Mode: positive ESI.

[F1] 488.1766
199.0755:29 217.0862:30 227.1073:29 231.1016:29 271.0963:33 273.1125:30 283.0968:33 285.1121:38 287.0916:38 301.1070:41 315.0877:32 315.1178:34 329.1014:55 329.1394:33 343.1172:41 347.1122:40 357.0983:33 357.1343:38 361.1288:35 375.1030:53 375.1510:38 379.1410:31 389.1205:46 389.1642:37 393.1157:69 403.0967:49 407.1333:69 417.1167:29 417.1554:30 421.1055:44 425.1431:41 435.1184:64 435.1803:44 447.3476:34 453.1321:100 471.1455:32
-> C21H30NO12+; most likely C21H26O12 as [M+NH4]+. No structure assigned. Elutes at 262 s.

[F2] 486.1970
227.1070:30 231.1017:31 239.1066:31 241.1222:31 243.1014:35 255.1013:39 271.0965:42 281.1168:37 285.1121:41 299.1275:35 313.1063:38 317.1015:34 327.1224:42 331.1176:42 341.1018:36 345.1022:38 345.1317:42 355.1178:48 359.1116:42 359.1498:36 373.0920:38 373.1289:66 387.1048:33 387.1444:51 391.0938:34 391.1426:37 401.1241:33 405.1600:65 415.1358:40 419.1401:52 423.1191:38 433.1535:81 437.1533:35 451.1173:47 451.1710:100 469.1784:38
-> Ion formula C22H32NO11+; adduct and structure open. Elutes at 264 s.

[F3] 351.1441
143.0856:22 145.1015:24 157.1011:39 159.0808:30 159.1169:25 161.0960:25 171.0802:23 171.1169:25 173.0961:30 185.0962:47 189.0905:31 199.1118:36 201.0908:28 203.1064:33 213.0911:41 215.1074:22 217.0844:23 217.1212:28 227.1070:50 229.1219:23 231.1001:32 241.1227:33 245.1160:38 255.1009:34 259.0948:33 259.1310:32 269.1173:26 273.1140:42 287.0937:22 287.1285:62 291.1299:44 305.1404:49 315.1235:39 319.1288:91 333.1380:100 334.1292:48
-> Mass differences fit 2 H2O to 315.1235, CH2O2 + H2O to 287.1285, C6H10O5 to 189.0905, C6H12O6 to 171.0802. Small ions: 171.1169 C13H15+, 159.1169 C12H15+, 157.1011 C12H13+, 145.1015 C11H13+, 143.0856 C11H11+. Elutes at 268 s.

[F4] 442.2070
215.1071:20[C14H15O2+] 227.1071:20[C15H15O2+] 241.0863:23[C15H13O3+] 241.1225:20[C16H17O2+] 255.1018:31 257.1165:20 269.1168:24 273.1122:28 283.0965:33 283.1321:24[C18H19O3+] 287.1276:27 297.1120:20[C18H17O4+] 301.1072:35 301.1433:22[C18H21O4+] 311.1268:22[C19H19O4+] 315.1227:41[C18H19O5+] 319.1174:20 329.1019:38[C18H17O6+] 329.1384:24[C19H21O5+] 333.1330:29[C18H21O6+] 343.1179:38[C19H19O6+ (C2H13NO3 lost)] 343.1545:27[C20H23O5+ (CH9NO4 lost)] 347.1128:42[C18H19O7+ (C3H13NO2 lost)] 357.0971:24 361.1279:67[C19H21O7+ (C2H11NO2 lost)] 361.1663:30[C20H25O6+ (CH7NO3 lost)] 365.1241:23[C18H21O8+ (C3H11NO lost)] 371.1102:22 375.1038:31 379.1392:43[C19H23O8+ (C2H9NO lost)] 389.1228:58 389.1606:51[C21H25O7+ (2 H2O + NH3 lost)] 393.1147:23 407.1337:100 407.1732:39 425.1406:64
-> C21H32NO9+; most likely C21H28O9 as [M+NH4]+. No structure assigned. Elutes at 269 s.

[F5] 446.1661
201.0908:36[C13H13O2+] 217.0862:36[C13H13O3+] 231.1013:37[C14H15O3+] 245.1165:39[C15H17O3+] 259.0968:51 273.0780:38 273.1120:48[C16H17O4+] 277.1071:36[C15H17O5+] 287.0906:37[C16H15O5+] 287.1236:40 301.1066:43[C17H17O5+] 305.1013:64[C16H17O6+] 305.1377:35[C17H21O5+] 315.0854:43[C17H15O6+] 315.1227:45[C18H19O5+] 319.1176:59[C17H19O6+] 333.0964:56[C17H17O7+] 333.1332:52[C18H21O6+] 337.1285:43[C17H21O7+] 347.1128:54[C18H19O7+ (CH9NO4 lost)] 347.1498:42 351.1073:82[C17H19O8+ (C2H9NO3 lost)] 351.1447:43[C18H23O7+ (CH5NO4 lost)] 361.0903:38[C18H17O8+ (CH11NO3 lost)] 361.1286:35 365.1232:100[C18H21O8+ (CH7NO3 lost)] 365.1604:44 375.1469:47 379.0982:47 379.1438:38 383.1313:63 393.1095:70 393.1610:84 397.1058:43 411.1208:96 411.1687:47
-> Ion formula probably C19H28NO11+. Elutes at 270 s.

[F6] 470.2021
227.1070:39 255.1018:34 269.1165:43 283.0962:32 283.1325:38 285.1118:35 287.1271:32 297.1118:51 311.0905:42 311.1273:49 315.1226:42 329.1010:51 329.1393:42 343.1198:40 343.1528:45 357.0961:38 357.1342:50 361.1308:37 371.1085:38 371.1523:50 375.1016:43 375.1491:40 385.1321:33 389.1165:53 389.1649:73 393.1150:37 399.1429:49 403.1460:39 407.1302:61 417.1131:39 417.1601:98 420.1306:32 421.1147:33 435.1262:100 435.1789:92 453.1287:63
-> Ion formula C22H32NO10+; adduct and structure open. Elutes at 270 s.

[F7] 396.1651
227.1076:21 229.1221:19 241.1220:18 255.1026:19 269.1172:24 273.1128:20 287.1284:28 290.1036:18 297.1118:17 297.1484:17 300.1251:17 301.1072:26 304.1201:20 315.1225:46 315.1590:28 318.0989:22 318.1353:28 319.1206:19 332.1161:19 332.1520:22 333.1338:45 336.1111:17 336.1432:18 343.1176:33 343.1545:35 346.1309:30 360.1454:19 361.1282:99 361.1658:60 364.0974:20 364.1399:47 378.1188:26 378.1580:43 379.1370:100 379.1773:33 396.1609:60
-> Mass differences fit CH4O to 364.1399, H2O + NH3 to 361.1282, C2H4O2 to 336.1432. Elutes at 271 s.

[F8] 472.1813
227.1076:26[C15H15O2+] 243.1015:26[C15H15O3+] 257.1159:27 269.1174:27 271.0961:36 285.1115:32 287.1276:29[C17H19O4+] 299.1269:36[C18H19O4+] 303.1219:30[C17H19O5+] 313.1066:42[C18H17O5+] 313.1430:28[C19H21O4+] 315.1219:25[C18H19O5+] 317.1010:36 327.1224:29[C19H19O5+] 331.1170:50[C18H19O6+] 341.1048:36 341.1363:34 345.0963:26[C18H17O7+] 345.1334:44[C19H21O6+] 349.1288:28[C18H21O7+] 359.1124:60[C19H19O7+] 359.1499:27[C20H23O6+] 363.1046:26 373.1278:45[C20H21O7+ (CH9NO4 lost)] 377.1233:53[C19H21O8+ (C2H9NO3 lost)] 387.1044:25 391.1384:70[C20H23O8+ (CH7NO3 lost)] 395.1341:27[C19H23O9+ (C2H7NO2 lost)] 401.1660:29 405.1153:54 409.1521:54 419.1289:73 419.1750:28 423.1273:38[C20H23O10+ (CH7NO lost)] 437.1417:100 455.1531:33[C21H27O11+ (NH3 lost)]
-> C21H30NO11+; most likely C21H26O11 as [M+NH4]+. No structure assigned. Elutes at 273 s.

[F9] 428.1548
215.1069:23[C14H15O2+] 227.1071:27[C15H15O2+] 241.1225:25[C16H17O2+] 243.1011:23[C15H15O3+] 245.1172:24[C15H17O3+] 255.1016:25[C16H15O3+] 259.0964:24[C15H15O4+] 269.1170:30[C17H17O3+] 273.1119:34[C16H17O4+] 287.0911:27[C16H15O5+] 287.1277:35[C17H19O4+] 297.1119:24[C18H17O4+] 301.1065:30[C17H17O5+] 301.1432:30[C18H21O4+] 315.0856:30[C17H15O6+] 315.1223:50[C18H19O5+] 319.1175:35[C17H19O6+] 329.1381:42 333.0964:35[C17H17O7+ (C2H9NO3 lost)] 333.1334:39[C18H21O6+ (CH5NO4 lost)] 343.1178:26 347.1118:46[C18H19O7+ (CH7NO3 lost)] 347.1495:57 357.1335:32 361.0908:24[C18H17O8+ (CH9NO2 lost)] 361.1292:31 365.1227:42[C18H21O8+ (CH5NO2 lost)] 365.1604:30 375.1057:27 375.1443:69 379.0974:26 379.1446:23 393.1167:65[C19H21O9+ (H2O + NH3 lost)] 393.1548:100 411.1271:38[C19H23O10+ (NH3 lost)] 411.1754:40
-> C19H26NO10+; most likely C19H22O10 as [M+NH4]+. No structure assigned. Elutes at 277 s.

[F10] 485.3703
100.1121:32[C6H14N+] 109.0650:3[C7H9O+] 111.0442:3[C6H7O2+] 128.0706:3[C6H10NO2+] 175.0756:3[C11H11O2+] 182.1532:7[C11H20NO+] 209.1649:12[C12H21N2O+] 210.1491:26[C12H20NO2+] 215.1072:3[C14H15O2+] 227.1751:5[C12H23N2O2+] 231.1014:3[C14H15O3+] 239.1066:3[C16H15O2+] 241.1229:3[C16H17O2+] 242.1753:4[C13H24NO3+] 259.2018:4[C13H27N2O3+] 269.1177:3 283.0966:3 283.1325:3 285.1128:3 299.1269:3 301.1066:3 311.1295:3 343.1194:3 357.0954:2 358.1355:3 389.1221:3 403.1400:4 404.1391:4 432.1338:4 449.1377:2 450.1344:5 453.3472:3 467.1488:3 467.3609:3[C25H47N4O4+ (H2O lost)] 468.1532:3 485.3701:100[C25H49N4O5+ precursor]
-> Ion formula probably C25H49N4O5+. Elutes at 277 s.

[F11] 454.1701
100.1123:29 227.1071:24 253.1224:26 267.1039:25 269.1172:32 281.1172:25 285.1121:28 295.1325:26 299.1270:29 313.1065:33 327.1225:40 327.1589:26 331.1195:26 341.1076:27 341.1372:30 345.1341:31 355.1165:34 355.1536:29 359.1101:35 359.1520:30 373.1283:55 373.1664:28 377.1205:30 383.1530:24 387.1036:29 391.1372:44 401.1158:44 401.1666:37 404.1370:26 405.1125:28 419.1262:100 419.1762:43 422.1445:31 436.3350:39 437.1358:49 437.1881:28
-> Ion formula probably C19H29NNaO10+. Another ion of the same compound would help confirm this. Elutes at 277 s.

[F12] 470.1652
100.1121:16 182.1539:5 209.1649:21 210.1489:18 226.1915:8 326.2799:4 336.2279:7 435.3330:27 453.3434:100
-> Ion formula probably C21H28NO11+. A better scan would help confirm this. Much of the strong signal is not assigned to this ion. Elutes at 280 s.

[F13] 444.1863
215.1066:23[C14H15O2+] 229.0865:23[C14H13O3+] 231.1020:22[C14H15O3+] 243.1016:25[C15H15O3+] 257.1177:23 271.0966:29 275.0957:21 275.1254:22 285.1116:37[C17H17O4+] 287.1275:27[C17H19O4+] 289.1068:27 299.0912:21[C17H15O5+] 299.1270:25[C18H19O4+] 303.1222:45[C17H19O5+] 313.1066:31[C18H17O5+] 317.1022:27[C17H17O6+] 317.1384:30[C18H21O5+] 321.1332:21[C17H21O6+] 331.1175:54[C18H19O6+] 335.1129:21[C17H19O7+] 345.1333:40[C19H21O6+ (CH9NO4 lost)] 349.0912:24[C17H17O8+ (C3H13NO2 lost)] 349.1287:52[C18H21O7+ (C2H9NO3 lost)] 359.1125:29[C19H19O7+ (CH11NO3 lost)] 363.1063:27[C18H19O8+ (C2H11NO2 lost)] 363.1440:60[C19H23O7+ (CH7NO3 lost)] 367.1400:21[C18H23O8+ (C2H7NO2 lost)] 373.1256:33 377.1247:40[C19H21O8+ (CH9NO2 lost)] 381.1168:28[C18H21O9+ (C2H9NO lost)] 381.1551:35[C19H25O8+ (CH5NO2 lost)] 391.1391:79[C20H23O8+ (2 H2O + NH3 lost)] 395.1365:31 409.1093:29 409.1522:100 427.1669:35
-> C20H30NO10+; most likely C20H26O10 as [M+NH4]+. No structure assigned. Elutes at 280 s.

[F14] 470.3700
100.1121:13[C6H14N+] 182.1540:4[C11H20NO+] 209.1649:18[C12H21N2O+] 210.1490:14[C12H20NO2+] 226.1915:6[C12H24N3O+] 336.2277:7 435.3330:24[C24H43N4O3+ (H2O + NH3 lost)] 453.3435:100[C24H45N4O4+ (NH3 lost)]
-> [M+NH4]+ of C24H44N4O4; best candidate, uncertain: O=C1CCCCC(=O)NCCCCCCNC(=O)CCCCC(=O)NCCCCCCN1. Likely class: Lactams. Elutes at 281 s.
Possible structures for C24H44N4O4 [M+NH4]+ (probability): O=C1CCCCC(=O)NCCCCCCNC(=O)CCCCC(=O)NCCCCCCN1: 0.68; something else: 0.32

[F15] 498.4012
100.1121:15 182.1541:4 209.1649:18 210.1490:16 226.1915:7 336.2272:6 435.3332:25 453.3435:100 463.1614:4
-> Mass differences fit C2H7N to 453.3435. Small ions: 100.1121 C6H14N+. Elutes at 281 s.

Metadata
Source given for the study: environmental samples
Mass spectrometer: Q Exactive
Run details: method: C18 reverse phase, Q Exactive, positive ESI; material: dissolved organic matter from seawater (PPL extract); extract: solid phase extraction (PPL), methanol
Title: Lab ETNP 2017 and 2018
Keywords: DOM, marine metabolomes
MassIVE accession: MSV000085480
